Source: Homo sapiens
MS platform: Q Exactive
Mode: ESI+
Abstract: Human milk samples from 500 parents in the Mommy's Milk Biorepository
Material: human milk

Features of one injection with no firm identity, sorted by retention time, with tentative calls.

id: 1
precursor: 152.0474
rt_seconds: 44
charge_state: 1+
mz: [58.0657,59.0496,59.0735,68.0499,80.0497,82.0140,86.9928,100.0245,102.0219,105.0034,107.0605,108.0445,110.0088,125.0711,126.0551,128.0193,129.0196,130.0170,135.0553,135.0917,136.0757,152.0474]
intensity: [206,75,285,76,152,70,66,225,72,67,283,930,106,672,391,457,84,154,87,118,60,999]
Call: Ion formula probably C6H11KNO+. This ion alone may not settle the call. Much of the strong signal is not assigned to this ion.

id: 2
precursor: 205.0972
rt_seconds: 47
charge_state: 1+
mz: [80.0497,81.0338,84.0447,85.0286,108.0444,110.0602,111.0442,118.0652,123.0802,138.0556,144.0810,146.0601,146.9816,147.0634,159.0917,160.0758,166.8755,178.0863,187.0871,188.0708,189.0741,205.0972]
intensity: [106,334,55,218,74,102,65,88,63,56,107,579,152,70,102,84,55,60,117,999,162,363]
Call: Tentatively Tryptophan, NC(Cc1c[nH]c2ccccc12)C(=O)O (C11H12N2O2, [M+H]+). (p = 0.67).
Structure candidates for C11H12N2O2 [M+H]+, most likely first: Tryptophan, NC(Cc1c[nH]c2ccccc12)C(=O)O: 0.67; something else: 0.33
Assigned peaks: 80.0497 C5H6N+; 81.0338 C5H5O+; 84.0447 C4H6NO+; 85.0286 C4H5O2+; 108.0444 C6H6NO+; 110.0602 C6H8NO+; 111.0442 C6H7O2+; 118.0652 C8H8N+; 123.0802 C8H11O+; 138.0556 C7H8NO2+; 144.0810 C10H10N+; 146.0601 C9H8NO+; 159.0917 C10H11N2+; 160.0758 C10H10NO+; 178.0863 C10H12NO2+; 187.0871 C11H11N2O+; 188.0708 C11H10NO2+; 205.0972 precursor

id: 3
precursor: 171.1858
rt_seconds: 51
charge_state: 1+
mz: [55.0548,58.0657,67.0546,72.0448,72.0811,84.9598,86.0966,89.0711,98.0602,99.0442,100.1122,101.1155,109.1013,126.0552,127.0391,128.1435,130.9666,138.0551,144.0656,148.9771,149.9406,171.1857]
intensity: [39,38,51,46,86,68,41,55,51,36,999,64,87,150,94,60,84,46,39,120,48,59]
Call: C10H23N2+; most likely C10H22N2 as [M+H]+. No structure assigned. (p = 0.88).
Assigned peaks: 67.0546 C5H7+; 72.0811 C4H10N+; 86.0966 C5H12N+; 100.1122 C6H14N+; 128.1435 C8H18N+; 171.1857 precursor

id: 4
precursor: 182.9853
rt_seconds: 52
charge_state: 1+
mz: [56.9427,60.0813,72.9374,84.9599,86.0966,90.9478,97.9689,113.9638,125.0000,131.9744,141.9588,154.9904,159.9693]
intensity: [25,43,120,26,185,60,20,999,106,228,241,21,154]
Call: Likely inorganic or metal-containing ion. (p = 0.80)

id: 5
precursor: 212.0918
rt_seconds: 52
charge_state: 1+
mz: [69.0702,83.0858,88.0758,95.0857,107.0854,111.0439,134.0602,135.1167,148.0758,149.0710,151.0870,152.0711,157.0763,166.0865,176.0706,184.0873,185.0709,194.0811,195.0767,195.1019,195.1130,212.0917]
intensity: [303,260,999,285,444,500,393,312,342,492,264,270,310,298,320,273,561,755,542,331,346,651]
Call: Neutral losses: H2O to 194.0811, 2 H2O to 176.0706, CH2O2 to 166.0865, CH2O2 + H2O to 148.0758. By mass alone: 166.0865 C9H12NO2+, 157.0763 C10H9N2+, 152.0711 C8H10NO2+, 151.0870 C8H11N2O+, 111.0439 C6H7O2+, 107.0854 C8H11+, 95.0857 C7H11+, 88.0758 C4H10NO+, 83.0858 C6H11+, 69.0702 C5H9+. No formula scored well. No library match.

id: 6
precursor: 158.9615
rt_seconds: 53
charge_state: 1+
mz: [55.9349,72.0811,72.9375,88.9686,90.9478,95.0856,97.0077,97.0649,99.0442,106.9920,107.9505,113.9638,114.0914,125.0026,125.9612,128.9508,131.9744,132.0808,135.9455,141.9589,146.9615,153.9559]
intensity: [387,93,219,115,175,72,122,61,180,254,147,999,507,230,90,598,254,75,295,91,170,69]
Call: Likely inorganic or metal-containing ion. (p = 0.80)

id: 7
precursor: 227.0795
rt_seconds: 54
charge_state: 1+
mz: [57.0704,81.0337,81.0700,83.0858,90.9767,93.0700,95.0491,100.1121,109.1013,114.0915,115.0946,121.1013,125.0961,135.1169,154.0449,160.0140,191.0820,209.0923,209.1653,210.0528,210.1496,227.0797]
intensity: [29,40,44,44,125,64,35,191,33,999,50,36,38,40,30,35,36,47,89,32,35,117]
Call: Ion formula probably C11H12N2NaO2+. This ion alone may not settle the call.

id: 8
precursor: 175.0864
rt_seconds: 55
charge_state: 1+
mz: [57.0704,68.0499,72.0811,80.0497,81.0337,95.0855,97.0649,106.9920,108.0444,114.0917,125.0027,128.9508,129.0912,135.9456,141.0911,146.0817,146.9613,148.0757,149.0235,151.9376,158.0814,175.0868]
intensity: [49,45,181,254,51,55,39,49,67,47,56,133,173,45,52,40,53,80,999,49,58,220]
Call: Ion formula probably C10H11N2O+. A better scan would help confirm this. Much of the strong signal is not assigned to this ion.
